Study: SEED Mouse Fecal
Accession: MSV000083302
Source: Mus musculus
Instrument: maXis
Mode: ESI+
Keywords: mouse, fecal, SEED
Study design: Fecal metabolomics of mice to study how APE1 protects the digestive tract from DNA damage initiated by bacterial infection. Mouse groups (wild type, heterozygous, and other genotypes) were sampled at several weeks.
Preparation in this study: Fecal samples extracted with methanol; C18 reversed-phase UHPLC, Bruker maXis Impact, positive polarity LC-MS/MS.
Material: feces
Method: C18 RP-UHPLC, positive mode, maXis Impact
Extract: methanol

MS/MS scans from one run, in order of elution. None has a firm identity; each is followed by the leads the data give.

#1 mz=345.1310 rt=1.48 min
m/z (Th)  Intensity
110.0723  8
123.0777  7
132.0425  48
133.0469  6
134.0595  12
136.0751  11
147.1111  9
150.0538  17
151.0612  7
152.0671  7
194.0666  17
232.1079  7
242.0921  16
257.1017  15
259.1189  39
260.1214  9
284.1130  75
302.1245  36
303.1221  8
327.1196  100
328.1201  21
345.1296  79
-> Mass differences fit H2O to 327.1196, HNCO to 302.1245.

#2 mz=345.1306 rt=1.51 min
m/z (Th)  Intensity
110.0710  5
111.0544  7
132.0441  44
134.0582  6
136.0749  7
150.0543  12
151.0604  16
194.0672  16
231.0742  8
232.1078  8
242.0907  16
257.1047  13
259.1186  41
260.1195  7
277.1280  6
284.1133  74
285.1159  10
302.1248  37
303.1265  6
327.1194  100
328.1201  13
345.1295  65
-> Mass differences fit H2O to 327.1194, HNCO to 302.1248. Tentative formulas, best first: C14H21N2O8+ 0.38.

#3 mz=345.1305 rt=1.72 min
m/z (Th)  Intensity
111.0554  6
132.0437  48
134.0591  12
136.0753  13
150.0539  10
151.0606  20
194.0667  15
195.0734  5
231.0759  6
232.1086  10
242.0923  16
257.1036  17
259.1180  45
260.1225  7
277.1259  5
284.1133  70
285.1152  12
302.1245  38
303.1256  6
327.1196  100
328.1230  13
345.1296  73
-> Mass differences fit H2O to 327.1196, HNCO to 302.1245. Tentative formulas, best first: C15H17N6O4+ 0.51. Top candidate: [M+H]+ of C15H16N6O4. Assuming C15H17N6O4+: assigned ions: 327.1196 C15H15N6O3+, 302.1245 C14H16N5O3+, 284.1133 C14H14N5O2+, 277.1259 C13H17N4O3+, 259.1180 C13H15N4O2+, 257.1036 C13H13N4O2+, 242.0923 C13H12N3O2+, 231.0759 C12H11N2O3+, 194.0667 C7H8N5O2+, 151.0606 C6H7N4O+, 150.0539 C8H8NO2+, 136.0753 C8H10NO+, 134.0591 C8H8NO+, 132.0437 C8H6NO+, 111.0554 C5H7N2O+.

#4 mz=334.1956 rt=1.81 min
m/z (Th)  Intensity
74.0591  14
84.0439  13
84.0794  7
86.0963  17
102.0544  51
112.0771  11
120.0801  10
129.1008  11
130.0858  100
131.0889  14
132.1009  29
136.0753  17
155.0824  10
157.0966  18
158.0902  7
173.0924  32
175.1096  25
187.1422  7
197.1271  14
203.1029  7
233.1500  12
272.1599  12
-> By mass alone: 102.0544 C4H8NO2+, 86.0963 C5H12N+, 84.0794 C5H10N+, 74.0591 C3H8NO+.

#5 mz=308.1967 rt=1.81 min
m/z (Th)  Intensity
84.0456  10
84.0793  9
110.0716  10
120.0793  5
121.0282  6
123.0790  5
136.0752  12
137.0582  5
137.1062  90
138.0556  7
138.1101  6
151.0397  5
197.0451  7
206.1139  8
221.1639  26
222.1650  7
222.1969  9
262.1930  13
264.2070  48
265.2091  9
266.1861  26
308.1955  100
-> Likely formula C16H25N3O3 ([M+H]+, ion C16H26N3O3+). A better scan would help confirm this.
Annotated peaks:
  308.1955 C16H26N3O3+ precursor
  266.1861 C14H24N3O2+ (loss of C2H2O)
  264.2070 C15H26N3O+ (loss of CO2)
  221.1639 C13H21N2O+ (loss of C3H5NO2)
  151.0397 C8H7O3+ (loss of C8H19N3)
  138.0556 C7H8NO2+ (loss of C9H18N2O)
  137.1062 C8H13N2+ (loss of C8H13NO3)
  137.0582 C8H9O2+ (loss of C8H17N3O)
  136.0752 C8H10NO+ (loss of C8H16N2O2)
  123.0790 C8H11O+ (loss of C8H15N3O2)
  121.0282 C7H5O2+ (loss of C9H21N3O)
  120.0793 C8H10N+ (loss of C8H16N2O3)
  110.0716 C5H8N3+ (loss of C11H18O3)
  84.0793 C5H10N+
  84.0456 C4H6NO+

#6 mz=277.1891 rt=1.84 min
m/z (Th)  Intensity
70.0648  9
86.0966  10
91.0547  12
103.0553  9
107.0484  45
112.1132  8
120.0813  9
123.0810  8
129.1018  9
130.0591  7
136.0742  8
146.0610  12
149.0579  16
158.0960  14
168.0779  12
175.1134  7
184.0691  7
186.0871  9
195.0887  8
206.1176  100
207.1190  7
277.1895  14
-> Best ion formula, uncertain: C16H25N2O2+. A better scan would help confirm this.
Candidates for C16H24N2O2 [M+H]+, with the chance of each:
  O=C(CCc1ccc(O)cc1)NCCCN1CCCC1 (in silico) 0.13
  something else 0.87
Annotated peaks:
  277.1895 C16H25N2O2+ precursor
  206.1176 C12H16NO2+ (loss of C4H9N)
  158.0960 C11H12N+ (loss of C5H13NO2)
  149.0579 C9H9O2+ (loss of C7H16N2)
  136.0742 C8H10NO+ (loss of C8H15NO)
  129.1018 C6H13N2O+ (loss of C10H12O)
  123.0810 C8H11O+ (loss of C8H14N2O)
  120.0813 C8H10N+ (loss of C8H15NO2)
  107.0484 C7H7O+ (loss of C9H18N2O)
  103.0553 C8H7+ (loss of C8H18N2O2)
  91.0547 C7H7+ (loss of C9H18N2O2)
  86.0966 C5H12N+ (loss of C11H13NO2)
  70.0648 C4H8N+

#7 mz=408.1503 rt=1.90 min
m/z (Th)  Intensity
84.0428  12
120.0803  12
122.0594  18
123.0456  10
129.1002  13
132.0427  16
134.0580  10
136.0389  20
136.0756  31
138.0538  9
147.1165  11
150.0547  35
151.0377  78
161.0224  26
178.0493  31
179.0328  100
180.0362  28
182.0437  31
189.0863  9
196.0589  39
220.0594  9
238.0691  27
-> Likely formula C16H25NO11 ([M+H]+, ion C16H26NO11+).
Candidates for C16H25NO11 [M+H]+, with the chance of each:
  COC1(C(=O)O)CC(O)C(NC(C)=O)C(C(OC(C)=O)C(O)COC(C)=O)O1 (in silico) 0.07
  COC1(C(=O)O)CC(OC(C)=O)C(NC(C)=O)C(C(O)C(O)COC(C)=O)O1 0.03
  something else 0.90
Annotated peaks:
  220.0594 C11H10NO4+ (loss of C5H16O7)
  196.0589 C9H10NO4+
  182.0437 C8H8NO4+
  179.0328 C9H7O4+
  178.0493 C9H8NO3+
  161.0224 C9H5O3+
  151.0377 C8H7O3+
  150.0547 C8H8NO2+
  147.1165 C11H15+
  138.0538 C7H8NO2+
  136.0756 C8H10NO+
  136.0389 C7H6NO2+
  134.0580 C8H8NO+
  132.0427 C8H6NO+
  122.0594 C7H8NO+
  120.0803 C8H10N+
  84.0428 C4H6NO+

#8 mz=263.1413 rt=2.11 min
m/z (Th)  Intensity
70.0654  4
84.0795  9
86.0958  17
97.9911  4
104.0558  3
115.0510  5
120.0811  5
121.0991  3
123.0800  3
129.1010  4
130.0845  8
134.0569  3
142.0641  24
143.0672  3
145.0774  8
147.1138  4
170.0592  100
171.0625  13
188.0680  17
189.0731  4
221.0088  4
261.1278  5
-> By mass alone: 86.0958 C5H12N+, 84.0795 C5H10N+.

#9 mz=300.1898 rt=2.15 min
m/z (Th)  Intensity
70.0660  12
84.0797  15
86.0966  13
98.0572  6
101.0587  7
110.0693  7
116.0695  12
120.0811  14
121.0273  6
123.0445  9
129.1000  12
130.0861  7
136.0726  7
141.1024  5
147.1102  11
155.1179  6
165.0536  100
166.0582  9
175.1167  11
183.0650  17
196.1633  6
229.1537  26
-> By mass alone: 147.1102 C6H15N2O2+, 116.0695 C5H10NO2+, 86.0966 C5H12N+, 84.0797 C5H10N+, 70.0660 C4H8N+.

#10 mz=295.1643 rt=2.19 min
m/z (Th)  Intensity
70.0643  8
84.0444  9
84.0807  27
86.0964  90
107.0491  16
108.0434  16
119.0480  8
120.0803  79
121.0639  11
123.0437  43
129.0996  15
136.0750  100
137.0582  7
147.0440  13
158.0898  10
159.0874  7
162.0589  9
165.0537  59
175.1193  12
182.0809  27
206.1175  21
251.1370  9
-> [M+H]+ of C15H22N2O4; a weak lead is H-Leu-Tyr-OH, CC(C)CC(N)C(=O)NC(Cc1ccc(O)cc1)C(=O)O or something close to it. Class: Carboxylic acids and derivatives.
Candidates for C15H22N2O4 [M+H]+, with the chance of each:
  H-Leu-Tyr-OH, CC(C)CC(N)C(=O)NC(Cc1ccc(O)cc1)C(=O)O 0.53
  Ile-Tyr, CCC(C)C(N)C(=O)NC(Cc1ccc(O)cc1)C(=O)O 0.09
  something else 0.38
Annotated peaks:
  251.1370 C13H19N2O3+ (loss of C2H4O)
  206.1175 C12H16NO2+ (loss of C3H7NO2)
  182.0809 C9H12NO3+ (loss of C6H11NO)
  165.0537 C9H9O3+ (loss of C6H14N2O)
  147.0440 C9H7O2+ (loss of C6H16N2O2)
  137.0582 C8H9O2+ (loss of C7H14N2O2)
  136.0750 C8H10NO+ (loss of C7H13NO3)
  123.0437 C7H7O2+ (loss of C8H16N2O2)
  121.0639 C8H9O+ (loss of C7H14N2O3)
  120.0803 C8H10N+ (loss of C7H13NO4)
  119.0480 C8H7O+ (loss of C7H16N2O3)
  108.0434 C6H6NO+ (loss of C9H17NO3)
  107.0491 C7H7O+ (loss of C8H16N2O3)
  86.0964 C5H12N+
  84.0807 C5H10N+
  84.0444 C4H6NO+
  70.0643 C4H8N+

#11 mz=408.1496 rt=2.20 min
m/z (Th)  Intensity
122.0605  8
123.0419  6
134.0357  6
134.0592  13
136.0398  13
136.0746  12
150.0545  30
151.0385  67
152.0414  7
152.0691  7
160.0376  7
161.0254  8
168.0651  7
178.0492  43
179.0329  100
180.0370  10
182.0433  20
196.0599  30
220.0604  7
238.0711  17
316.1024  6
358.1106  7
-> Likely formula C16H25NO11 ([M+H]+, ion C16H26NO11+). Class: Organooxygen compounds.
Candidates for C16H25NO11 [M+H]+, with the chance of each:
  COC1(C(=O)O)CC(O)C(NC(C)=O)C(C(OC(C)=O)C(O)COC(C)=O)O1 (in silico) 0.07
  COC1(C(=O)O)CC(OC(C)=O)C(NC(C)=O)C(C(O)C(O)COC(C)=O)O1 0.03
  something else 0.90
Annotated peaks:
  358.1106 C15H20NO9+ (loss of CH6O2)
  316.1024 C13H18NO8+ (loss of C3H8O3)
  220.0604 C11H10NO4+ (loss of C5H16O7)
  196.0599 C9H10NO4+
  182.0433 C8H8NO4+
  179.0329 C9H7O4+
  178.0492 C9H8NO3+
  168.0651 C8H10NO3+
  160.0376 C9H6NO2+
  152.0691 C8H10NO2+
  151.0385 C8H7O3+
  150.0545 C8H8NO2+
  136.0746 C8H10NO+
  136.0398 C7H6NO2+
  134.0592 C8H8NO+
  123.0419 C7H7O2+
  122.0605 C7H8NO+

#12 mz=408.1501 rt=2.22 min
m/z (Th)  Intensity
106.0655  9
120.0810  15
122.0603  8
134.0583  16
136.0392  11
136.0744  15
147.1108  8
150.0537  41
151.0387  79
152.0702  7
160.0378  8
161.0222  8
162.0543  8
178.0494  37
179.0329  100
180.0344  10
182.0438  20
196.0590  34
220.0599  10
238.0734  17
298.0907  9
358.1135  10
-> Likely formula C16H25NO11 ([M+H]+, ion C16H26NO11+). Class: Organooxygen compounds.
Candidates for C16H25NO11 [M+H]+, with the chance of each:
  COC1(C(=O)O)CC(O)C(NC(C)=O)C(C(OC(C)=O)C(O)COC(C)=O)O1 (in silico) 0.07
  COC1(C(=O)O)CC(OC(C)=O)C(NC(C)=O)C(C(O)C(O)COC(C)=O)O1 0.03
  something else 0.90
Annotated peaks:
  358.1135 C15H20NO9+ (loss of CH6O2)
  298.0907 C13H16NO7+ (loss of C3H10O4)
  220.0599 C11H10NO4+ (loss of C5H16O7)
  196.0590 C9H10NO4+
  182.0438 C8H8NO4+
  179.0329 C9H7O4+
  178.0494 C9H8NO3+
  162.0543 C9H8NO2+
  161.0222 C9H5O3+
  160.0378 C9H6NO2+
  152.0702 C8H10NO2+
  151.0387 C8H7O3+
  150.0537 C8H8NO2+
  136.0744 C8H10NO+
  136.0392 C7H6NO2+
  134.0583 C8H8NO+
  122.0603 C7H8NO+
  120.0810 C8H10N+
  106.0655 C7H8N+

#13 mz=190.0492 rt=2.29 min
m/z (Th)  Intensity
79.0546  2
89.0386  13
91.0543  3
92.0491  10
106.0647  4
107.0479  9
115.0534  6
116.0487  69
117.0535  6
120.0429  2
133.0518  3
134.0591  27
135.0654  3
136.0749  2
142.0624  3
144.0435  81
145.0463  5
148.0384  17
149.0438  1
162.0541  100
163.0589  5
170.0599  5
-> Tentatively Kynurenic acid, O=C(O)c1cc(=O)c2ccccc2[nH]1 (C10H7NO3, [M+H]+).
Candidates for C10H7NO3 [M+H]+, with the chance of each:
  Kynurenic acid, O=C(O)c1cc(=O)c2ccccc2[nH]1 0.68
  8-hydroxy-2-quinolinecarboxylic acid, O=C(O)c1ccc2cccc(O)c2n1 0.05
  something else 0.27
Annotated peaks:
  162.0541 C9H8NO2+ (loss of CO)
  148.0384 C8H6NO2+ (loss of C2H2O)
  144.0435 C9H6NO+ (loss of CH2O2)
  134.0591 C8H8NO+ (loss of C2O2)
  116.0487 C8H6N+ (loss of C2H2O3)
  115.0534 C9H7+ (loss of CHNO3)
  107.0479 C7H7O+ (loss of C3HNO2)
  106.0647 C7H8N+ (loss of C3O3)
  92.0491 C6H6N+ (loss of C4H2O3)
  89.0386 C7H5+ (loss of C3H3NO3)

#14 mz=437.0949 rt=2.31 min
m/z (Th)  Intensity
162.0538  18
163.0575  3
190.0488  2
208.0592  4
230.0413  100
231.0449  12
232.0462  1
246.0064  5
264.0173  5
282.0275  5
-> Best ion formula, uncertain: C20H18N2NaO8+.
Annotated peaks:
  208.0592 C10H10NO4+
  162.0538 C9H8NO2+

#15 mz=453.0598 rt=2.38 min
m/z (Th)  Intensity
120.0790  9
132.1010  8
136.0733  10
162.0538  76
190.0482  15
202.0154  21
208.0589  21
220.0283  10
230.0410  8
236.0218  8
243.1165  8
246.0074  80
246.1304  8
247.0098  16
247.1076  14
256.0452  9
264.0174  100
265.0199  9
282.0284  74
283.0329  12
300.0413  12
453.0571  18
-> Tentative formulas, best first: C18H17N2O10S+ 0.20.

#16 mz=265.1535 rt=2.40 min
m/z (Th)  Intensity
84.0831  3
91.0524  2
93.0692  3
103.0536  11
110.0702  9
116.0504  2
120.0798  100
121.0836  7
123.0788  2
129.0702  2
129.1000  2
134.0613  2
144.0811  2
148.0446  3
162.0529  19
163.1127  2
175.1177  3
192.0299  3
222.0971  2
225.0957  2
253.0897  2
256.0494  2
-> [M+H]+ of C14H20N2O3; a weak lead is Phenylalanylvaline, CC(C)C(NC(=O)C(N)Cc1ccccc1)C(=O)O or something close to it. Class: Carboxylic acids and derivatives.
Candidates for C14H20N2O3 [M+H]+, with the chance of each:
  Phenylalanylvaline, CC(C)C(NC(=O)C(N)Cc1ccccc1)C(=O)O 0.62
  something else 0.38
Annotated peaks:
  162.0529 C9H8NO2+ (loss of C5H13NO)
  120.0798 C8H10N+ (loss of C6H11NO3)
  103.0536 C8H7+ (loss of C6H14N2O3)

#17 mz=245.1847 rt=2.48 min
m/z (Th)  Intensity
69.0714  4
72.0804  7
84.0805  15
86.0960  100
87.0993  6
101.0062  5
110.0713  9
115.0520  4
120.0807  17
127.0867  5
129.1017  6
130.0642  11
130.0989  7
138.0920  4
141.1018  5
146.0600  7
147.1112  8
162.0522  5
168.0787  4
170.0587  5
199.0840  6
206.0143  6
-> Likely formula C12H24N2O3 ([M+H]+, ion C12H25N2O3+). Class: Carboxylic acids and derivatives.
Annotated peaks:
  147.1112 C6H15N2O2+ (loss of C6H10O)
  141.1018 C7H13N2O+ (loss of C5H12O2)
  130.0642 C9H8N+ (loss of C3H17NO3)
  129.1017 C6H13N2O+ (loss of C6H12O2)
  127.0867 C6H11N2O+ (loss of C6H14O2)
  120.0807 C8H10N+ (loss of C4H15NO3)
  115.0520 C9H7+ (loss of C3H18N2O3)
  86.0960 C5H12N+ (loss of C7H13NO3)
  84.0805 C5H10N+ (loss of C7H15NO3)
  72.0804 C4H10N+ (loss of C8H15NO3)

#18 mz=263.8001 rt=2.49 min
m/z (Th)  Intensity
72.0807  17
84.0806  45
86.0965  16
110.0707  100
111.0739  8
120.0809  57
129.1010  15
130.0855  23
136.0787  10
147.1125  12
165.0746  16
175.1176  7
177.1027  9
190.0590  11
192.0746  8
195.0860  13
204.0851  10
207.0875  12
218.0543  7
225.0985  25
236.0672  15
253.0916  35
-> No confident match or formula.

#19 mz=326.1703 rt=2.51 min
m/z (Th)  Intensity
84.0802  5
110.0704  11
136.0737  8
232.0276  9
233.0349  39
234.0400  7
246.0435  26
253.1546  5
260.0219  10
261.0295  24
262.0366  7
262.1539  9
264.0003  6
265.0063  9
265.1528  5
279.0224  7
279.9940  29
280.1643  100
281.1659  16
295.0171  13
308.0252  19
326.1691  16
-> Best ion formula, uncertain: C15H24N3O5+. A better scan would help confirm this. Some main peaks are unassigned, so the spectrum may be mixed.

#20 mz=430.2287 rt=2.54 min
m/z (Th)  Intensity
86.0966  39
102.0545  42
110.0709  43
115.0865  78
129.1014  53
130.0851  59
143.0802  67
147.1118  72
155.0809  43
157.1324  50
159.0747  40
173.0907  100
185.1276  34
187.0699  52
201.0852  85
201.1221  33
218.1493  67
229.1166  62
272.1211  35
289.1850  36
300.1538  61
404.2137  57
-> Likely formula C18H31N5O7 ([M+H]+, ion C18H32N5O7+). A better scan would help confirm this.
Annotated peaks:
  404.2137 C16H30N5O7+ (loss of C2H2)
  300.1538 C13H22N3O5+ (loss of C5H10N2O2)
  289.1850 C12H25N4O4+ (loss of C6H7NO3)
  229.1166 C10H17N2O4+
  218.1493 C9H20N3O3+
  201.1221 C9H17N2O3+
  201.0852 C8H13N2O4+
  187.0699 C7H11N2O4+
  185.1276 C9H17N2O2+
  173.0907 C7H13N2O3+
  159.0747 C6H11N2O3+
  157.1324 C8H17N2O+
  155.0809 C7H11N2O2+
  147.1118 C6H15N2O2+
  143.0802 C6H11N2O2+
  130.0851 C6H12NO2+
  129.1014 C6H13N2O+
  115.0865 C5H11N2O+
  110.0709 C5H8N3+
  102.0545 C4H8NO2+
  86.0966 C5H12N+

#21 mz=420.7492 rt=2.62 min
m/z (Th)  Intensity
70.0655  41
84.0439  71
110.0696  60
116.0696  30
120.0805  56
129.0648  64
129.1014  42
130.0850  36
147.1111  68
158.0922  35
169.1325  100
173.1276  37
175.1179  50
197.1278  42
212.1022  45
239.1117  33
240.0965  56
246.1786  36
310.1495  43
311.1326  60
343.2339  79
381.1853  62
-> By mass alone: 120.0805 C8H10N+, 116.0696 C5H10NO2+, 70.0655 C4H8N+.

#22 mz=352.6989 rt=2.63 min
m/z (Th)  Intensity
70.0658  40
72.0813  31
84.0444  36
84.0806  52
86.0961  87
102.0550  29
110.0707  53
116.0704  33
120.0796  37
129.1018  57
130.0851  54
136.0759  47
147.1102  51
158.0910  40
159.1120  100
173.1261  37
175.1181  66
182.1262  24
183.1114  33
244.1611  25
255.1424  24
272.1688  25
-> By mass alone: 147.1102 C6H15N2O2+, 116.0704 C5H10NO2+, 102.0550 C4H8NO2+, 86.0961 C5H12N+, 84.0806 C5H10N+, 84.0444 C4H6NO+, 72.0813 C4H10N+, 70.0658 C4H8N+.
